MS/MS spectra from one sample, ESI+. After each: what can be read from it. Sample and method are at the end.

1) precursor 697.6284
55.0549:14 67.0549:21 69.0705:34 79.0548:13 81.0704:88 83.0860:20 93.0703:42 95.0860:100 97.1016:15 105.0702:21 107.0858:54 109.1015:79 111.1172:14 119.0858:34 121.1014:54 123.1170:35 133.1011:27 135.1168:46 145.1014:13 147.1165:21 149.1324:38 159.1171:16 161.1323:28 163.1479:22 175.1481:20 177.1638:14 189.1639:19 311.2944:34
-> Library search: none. Formula: undetermined. By mass alone: 161.1323 C12H17+, 159.1171 C12H15+, 149.1324 C11H17+, 145.1014 C11H13+, 135.1168 C10H15+, 123.1170 C9H15+, 119.0858 C9H11+, 111.1172 C8H15+, 109.1015 C8H13+, 107.0858 C8H11+, 105.0702 C8H9+, 97.1016 C7H13+, 95.0860 C7H11+, 93.0703 C7H9+, 83.0860 C6H11+, 81.0704 C6H9+, 79.0548 C6H7+. It comes off at 10.8 min.

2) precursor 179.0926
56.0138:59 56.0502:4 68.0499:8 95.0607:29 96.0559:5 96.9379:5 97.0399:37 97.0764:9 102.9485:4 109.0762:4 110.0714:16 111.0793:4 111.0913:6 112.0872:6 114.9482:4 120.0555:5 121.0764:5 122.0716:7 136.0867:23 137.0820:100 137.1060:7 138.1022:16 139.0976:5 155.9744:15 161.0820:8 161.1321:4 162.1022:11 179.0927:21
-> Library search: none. Formula: undetermined. By mass alone: 161.0820 C8H9N4+, 139.0976 C6H11N4+, 137.0820 C6H9N4+, 136.0867 C7H10N3+, 122.0716 C6H8N3+, 120.0555 C6H6N3+, 112.0872 C5H10N3+, 110.0714 C5H8N3+, 97.0764 C5H9N2+, 97.0399 C4H5N2O+, 96.0559 C4H6N3+, 95.0607 C5H7N2+, 68.0499 C4H6N+. Often a marker: 110.0714 (histidine immonium); isomers are possible. It comes off at 11.0 min.

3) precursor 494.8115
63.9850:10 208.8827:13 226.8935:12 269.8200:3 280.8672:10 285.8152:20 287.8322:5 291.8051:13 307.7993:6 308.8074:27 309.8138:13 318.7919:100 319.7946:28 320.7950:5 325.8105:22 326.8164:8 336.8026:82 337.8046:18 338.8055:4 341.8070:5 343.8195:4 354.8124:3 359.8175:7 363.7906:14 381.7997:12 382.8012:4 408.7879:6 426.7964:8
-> Likely inorganic or metal-containing ion. (p = 0.80). It comes off at 10.9 min.

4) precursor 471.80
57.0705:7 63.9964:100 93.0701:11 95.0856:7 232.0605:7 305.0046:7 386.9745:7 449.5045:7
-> Likely inorganic or metal-containing ion. This scan alone may not settle the call. (p = 0.78). It comes off at 10.7 min.

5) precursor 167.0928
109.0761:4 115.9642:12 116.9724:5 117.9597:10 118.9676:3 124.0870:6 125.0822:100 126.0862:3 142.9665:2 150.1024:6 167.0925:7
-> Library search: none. Formula: undetermined. By mass alone: 125.0822 C5H9N4+, 124.0870 C6H10N3+. It comes off at 10.8 min.

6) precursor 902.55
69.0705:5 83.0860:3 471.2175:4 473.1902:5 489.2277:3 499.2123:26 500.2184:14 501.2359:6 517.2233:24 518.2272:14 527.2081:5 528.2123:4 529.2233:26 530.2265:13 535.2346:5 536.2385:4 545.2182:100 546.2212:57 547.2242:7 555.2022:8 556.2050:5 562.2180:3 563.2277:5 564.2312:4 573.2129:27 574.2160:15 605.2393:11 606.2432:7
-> Ion C55H73N4O7+, likely [M+H]+ of C55H72N4O7; structure open. What was isolated is the M+1 isotope of that ion. (p = 0.83). It comes off at 11.0 min.

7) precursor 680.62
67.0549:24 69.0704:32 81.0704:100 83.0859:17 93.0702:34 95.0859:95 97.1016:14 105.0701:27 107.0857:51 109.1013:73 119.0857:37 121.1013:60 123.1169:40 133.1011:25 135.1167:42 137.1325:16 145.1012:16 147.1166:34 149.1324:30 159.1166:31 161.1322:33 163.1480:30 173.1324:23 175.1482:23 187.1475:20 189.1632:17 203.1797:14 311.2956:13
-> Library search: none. Formula: undetermined. By mass alone: 173.1324 C13H17+, 163.1480 C12H19+, 149.1324 C11H17+, 147.1166 C11H15+, 145.1012 C11H13+, 137.1325 C10H17+, 135.1167 C10H15+, 123.1169 C9H15+, 119.0857 C9H11+, 109.1013 C8H13+, 107.0857 C8H11+, 105.0701 C8H9+, 97.1016 C7H13+, 95.0859 C7H11+, 93.0702 C7H9+, 83.0859 C6H11+, 81.0704 C6H9+, 69.0704 C5H9+. It comes off at 10.8 min.

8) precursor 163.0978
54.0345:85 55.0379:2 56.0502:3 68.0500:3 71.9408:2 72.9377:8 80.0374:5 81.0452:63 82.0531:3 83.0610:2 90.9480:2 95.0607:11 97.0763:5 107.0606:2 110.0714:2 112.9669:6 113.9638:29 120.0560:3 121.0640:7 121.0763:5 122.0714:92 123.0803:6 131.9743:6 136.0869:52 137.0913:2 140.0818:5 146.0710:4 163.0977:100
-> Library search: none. Formula: undetermined. By mass alone: 136.0869 C7H10N3+, 123.0803 C8H11O+, 122.0714 C6H8N3+, 121.0763 C7H9N2+, 95.0607 C5H7N2+, 81.0452 C4H5N2+. It comes off at 10.9 min.

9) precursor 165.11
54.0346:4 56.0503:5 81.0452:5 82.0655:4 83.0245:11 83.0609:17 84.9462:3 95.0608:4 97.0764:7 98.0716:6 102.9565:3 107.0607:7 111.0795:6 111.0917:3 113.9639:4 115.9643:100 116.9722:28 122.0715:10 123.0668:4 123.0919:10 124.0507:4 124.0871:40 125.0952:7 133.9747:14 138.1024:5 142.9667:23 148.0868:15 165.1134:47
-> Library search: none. Formula: undetermined. By mass alone: 98.0716 C4H8N3+, 97.0764 C5H9N2+, 83.0609 C4H7N2+. It comes off at 10.8 min.

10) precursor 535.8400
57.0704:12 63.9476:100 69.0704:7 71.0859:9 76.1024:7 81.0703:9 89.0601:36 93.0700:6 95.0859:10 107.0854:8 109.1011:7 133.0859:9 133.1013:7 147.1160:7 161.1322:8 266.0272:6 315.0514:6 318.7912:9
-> Likely inorganic or metal-containing ion. This scan alone may not settle the call. (p = 0.78). It comes off at 11.0 min.

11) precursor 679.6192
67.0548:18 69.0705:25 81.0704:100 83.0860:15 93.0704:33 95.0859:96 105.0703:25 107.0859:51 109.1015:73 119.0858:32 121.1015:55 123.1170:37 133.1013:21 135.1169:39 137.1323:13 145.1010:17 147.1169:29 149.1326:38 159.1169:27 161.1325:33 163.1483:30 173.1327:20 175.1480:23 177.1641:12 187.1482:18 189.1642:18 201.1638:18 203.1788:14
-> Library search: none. Formula: undetermined. By mass alone: 173.1327 C13H17+, 163.1483 C12H19+, 161.1325 C12H17+, 159.1169 C12H15+, 149.1326 C11H17+, 147.1169 C11H15+, 145.1010 C11H13+, 137.1323 C10H17+, 135.1169 C10H15+, 123.1170 C9H15+, 119.0858 C9H11+, 109.1015 C8H13+, 107.0859 C8H11+, 105.0703 C8H9+, 95.0859 C7H11+, 93.0704 C7H9+, 83.0860 C6H11+, 81.0704 C6H9+. It comes off at 10.9 min.

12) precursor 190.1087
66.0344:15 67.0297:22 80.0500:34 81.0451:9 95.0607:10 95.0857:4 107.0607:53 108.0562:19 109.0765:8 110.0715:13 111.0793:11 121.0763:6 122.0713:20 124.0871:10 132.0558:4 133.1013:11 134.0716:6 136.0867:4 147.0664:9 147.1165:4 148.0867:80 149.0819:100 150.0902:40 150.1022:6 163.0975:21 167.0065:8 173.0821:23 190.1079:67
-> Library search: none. Formula: undetermined. By mass alone: 173.0821 C9H9N4+, 148.0867 C8H10N3+, 147.0664 C7H7N4+, 134.0716 C7H8N3+, 122.0713 C6H8N3+, 121.0763 C7H9N2+, 110.0715 C5H8N3+, 109.0765 C6H9N2+, 108.0562 C5H6N3+, 107.0607 C6H7N2+, 95.0607 C5H7N2+, 81.0451 C4H5N2+. It comes off at 11.0 min.

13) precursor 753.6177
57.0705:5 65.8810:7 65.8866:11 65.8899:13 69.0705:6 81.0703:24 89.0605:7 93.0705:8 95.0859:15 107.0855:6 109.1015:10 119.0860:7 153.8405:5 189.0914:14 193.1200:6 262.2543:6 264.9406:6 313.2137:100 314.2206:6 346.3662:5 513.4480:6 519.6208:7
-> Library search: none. Formula: undetermined. By mass alone: 119.0860 C9H11+, 109.1015 C8H13+, 107.0855 C8H11+, 95.0859 C7H11+, 81.0703 C6H9+. It comes off at 10.8 min.

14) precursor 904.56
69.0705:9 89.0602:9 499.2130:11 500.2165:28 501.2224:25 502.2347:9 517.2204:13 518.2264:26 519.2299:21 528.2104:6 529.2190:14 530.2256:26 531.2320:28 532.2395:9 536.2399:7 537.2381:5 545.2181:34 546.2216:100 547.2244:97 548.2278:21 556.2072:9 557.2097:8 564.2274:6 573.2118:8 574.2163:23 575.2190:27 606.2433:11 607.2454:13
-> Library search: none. Formula: undetermined. By mass alone: 89.0602 C4H9O2+. It comes off at 11.0 min.

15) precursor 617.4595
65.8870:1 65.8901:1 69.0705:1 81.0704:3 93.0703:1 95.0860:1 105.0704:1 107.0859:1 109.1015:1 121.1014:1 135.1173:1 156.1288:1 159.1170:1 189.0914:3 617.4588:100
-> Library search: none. Formula: undetermined. By mass alone: 159.1170 C12H15+, 135.1173 C10H15+, 109.1015 C8H13+, 107.0859 C8H11+, 105.0704 C8H9+, 95.0860 C7H11+, 93.0703 C7H9+, 81.0704 C6H9+, 69.0705 C5H9+. It comes off at 10.8 min.

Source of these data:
Organism: Euphorbiaceae
MS platform: Q-Exactive Plus
Preparation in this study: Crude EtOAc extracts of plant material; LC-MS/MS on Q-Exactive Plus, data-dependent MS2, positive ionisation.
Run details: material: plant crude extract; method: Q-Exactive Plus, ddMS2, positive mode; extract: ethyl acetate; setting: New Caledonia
Study: New Caledonian Euphorbiaceae part2
Repository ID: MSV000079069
